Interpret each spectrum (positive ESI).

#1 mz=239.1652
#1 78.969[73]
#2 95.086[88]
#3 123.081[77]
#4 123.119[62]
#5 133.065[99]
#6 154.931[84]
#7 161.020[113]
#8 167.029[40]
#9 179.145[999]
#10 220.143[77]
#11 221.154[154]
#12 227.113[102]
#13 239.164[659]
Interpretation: Precursor loses H2O to 221.154, C2H4O2 to 179.145. Best ion formula, uncertain: C14H23O3+. Much of the strong signal is not assigned to this ion. Eluted at 243 s.

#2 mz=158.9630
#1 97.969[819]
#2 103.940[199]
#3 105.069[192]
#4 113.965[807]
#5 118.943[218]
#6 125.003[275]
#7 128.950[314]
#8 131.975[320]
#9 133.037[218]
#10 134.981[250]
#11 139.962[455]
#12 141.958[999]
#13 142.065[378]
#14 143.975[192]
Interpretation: Reads as inorganic or metal-containing ion. This scan alone may not settle the call. Confidence 0.76. Eluted at 56 s.

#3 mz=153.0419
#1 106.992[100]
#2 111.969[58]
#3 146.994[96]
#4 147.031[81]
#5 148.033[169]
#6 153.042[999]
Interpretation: Best ion formula, uncertain: C5H5N4O2+. This scan alone may not settle the call. Eluted at 30 s.

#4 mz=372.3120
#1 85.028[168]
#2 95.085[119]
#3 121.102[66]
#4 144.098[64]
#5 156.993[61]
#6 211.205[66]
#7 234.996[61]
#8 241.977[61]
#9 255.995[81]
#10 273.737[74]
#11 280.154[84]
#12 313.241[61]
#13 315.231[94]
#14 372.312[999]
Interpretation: Best ion formula, uncertain: C21H42NO4+. Eluted at 224 s.

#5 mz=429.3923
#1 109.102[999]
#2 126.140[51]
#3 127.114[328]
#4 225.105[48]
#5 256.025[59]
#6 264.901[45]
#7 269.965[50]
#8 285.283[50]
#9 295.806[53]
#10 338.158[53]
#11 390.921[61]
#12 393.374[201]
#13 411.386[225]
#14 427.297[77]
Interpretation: Best ion formula, uncertain: C26H53O4+. This scan alone may not settle the call. Confidence 0.82. Eluted at 550 s.

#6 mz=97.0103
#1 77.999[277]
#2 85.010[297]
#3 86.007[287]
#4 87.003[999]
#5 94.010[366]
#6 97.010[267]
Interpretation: Best ion formula, uncertain: C2H3F2O2+. Eluted at 882 s.

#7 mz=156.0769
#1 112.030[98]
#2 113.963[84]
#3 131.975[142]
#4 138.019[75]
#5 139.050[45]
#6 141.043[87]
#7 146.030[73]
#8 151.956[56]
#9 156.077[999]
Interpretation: Precursor loses NH3 to 139.050. Best ion formula, uncertain: C6H10N3O2+. Eluted at 88 s.

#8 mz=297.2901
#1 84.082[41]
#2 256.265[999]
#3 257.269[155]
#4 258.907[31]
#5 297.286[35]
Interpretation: Best ion formula, uncertain: C18H37N2O+. This scan alone may not settle the call. Confidence 0.69. Eluted at 483 s.

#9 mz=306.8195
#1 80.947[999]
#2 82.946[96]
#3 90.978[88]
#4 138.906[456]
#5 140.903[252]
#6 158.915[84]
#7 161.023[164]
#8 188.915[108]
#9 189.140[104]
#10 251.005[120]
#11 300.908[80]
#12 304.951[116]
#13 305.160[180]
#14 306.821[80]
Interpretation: Reads as inorganic or metal-containing ion. This scan alone may not settle the call. Confidence 0.61. Eluted at 758 s.

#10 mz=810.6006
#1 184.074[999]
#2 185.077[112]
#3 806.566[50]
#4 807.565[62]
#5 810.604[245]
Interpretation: Best ion formula, uncertain: C44H86NNaO8P+. Another ion of the same compound would help confirm this. Confidence 0.74. Eluted at 502 s.

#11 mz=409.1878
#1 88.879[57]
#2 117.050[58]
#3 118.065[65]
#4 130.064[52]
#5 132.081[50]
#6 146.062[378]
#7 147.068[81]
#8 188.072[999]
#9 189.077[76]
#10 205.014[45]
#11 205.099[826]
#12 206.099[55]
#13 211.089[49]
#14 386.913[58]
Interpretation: Best ion formula, uncertain: C22H25N4O4+. Confidence 0.84. Eluted at 91 s.

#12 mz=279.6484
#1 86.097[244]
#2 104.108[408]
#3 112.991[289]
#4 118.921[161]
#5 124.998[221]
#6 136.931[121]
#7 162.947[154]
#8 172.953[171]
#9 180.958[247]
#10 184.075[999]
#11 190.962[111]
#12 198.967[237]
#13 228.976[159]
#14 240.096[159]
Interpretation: No confident match or formula. Eluted at 230 s.

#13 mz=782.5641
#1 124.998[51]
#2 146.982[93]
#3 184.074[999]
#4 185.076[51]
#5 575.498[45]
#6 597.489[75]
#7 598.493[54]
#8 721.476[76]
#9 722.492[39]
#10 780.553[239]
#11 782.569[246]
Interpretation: Best ion formula, uncertain: C44H81NO8P+. Class: Glycerophospholipids. Confidence 0.70. Eluted at 558 s.

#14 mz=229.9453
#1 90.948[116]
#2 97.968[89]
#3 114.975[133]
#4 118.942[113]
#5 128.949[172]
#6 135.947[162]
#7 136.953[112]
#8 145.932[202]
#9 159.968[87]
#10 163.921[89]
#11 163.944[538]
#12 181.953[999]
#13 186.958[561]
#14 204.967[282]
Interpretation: Reads as inorganic or metal-containing ion. Confidence 0.80. Eluted at 899 s.

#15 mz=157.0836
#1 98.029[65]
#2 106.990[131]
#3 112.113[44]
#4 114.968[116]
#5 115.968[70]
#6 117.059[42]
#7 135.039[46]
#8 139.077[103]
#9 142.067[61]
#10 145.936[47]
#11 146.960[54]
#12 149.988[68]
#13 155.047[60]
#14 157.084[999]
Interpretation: Best ion formula, uncertain: C6H14NaO3+. The call may need more than this one scan. Eluted at 93 s.

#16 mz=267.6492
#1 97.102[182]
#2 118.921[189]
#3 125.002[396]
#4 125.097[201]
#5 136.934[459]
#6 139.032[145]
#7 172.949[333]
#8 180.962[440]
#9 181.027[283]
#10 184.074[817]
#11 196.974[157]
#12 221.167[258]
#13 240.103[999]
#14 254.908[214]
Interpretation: Unassigned. Eluted at 239 s.

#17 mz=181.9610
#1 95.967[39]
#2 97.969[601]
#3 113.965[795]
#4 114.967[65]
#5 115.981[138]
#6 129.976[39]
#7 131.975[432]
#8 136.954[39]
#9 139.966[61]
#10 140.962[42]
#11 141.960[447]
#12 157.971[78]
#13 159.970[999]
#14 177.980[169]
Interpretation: Reads as inorganic or metal-containing ion. Confidence 0.80. Eluted at 899 s.

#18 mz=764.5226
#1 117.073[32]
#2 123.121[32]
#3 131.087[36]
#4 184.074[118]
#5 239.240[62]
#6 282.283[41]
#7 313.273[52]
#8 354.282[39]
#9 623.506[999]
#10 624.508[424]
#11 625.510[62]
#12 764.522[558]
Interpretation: Precursor loses C2H8NO4P to 623.506. The ion is C43H75NO8P+. Class: Glycerophospholipids. This scan alone may not settle the call. Confidence 0.94. Eluted at 648 s.

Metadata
Source: Mus musculus
MS platform: maXis
Sample metadata: treatment: poly I:C, Streptococcus; material: serum
Title: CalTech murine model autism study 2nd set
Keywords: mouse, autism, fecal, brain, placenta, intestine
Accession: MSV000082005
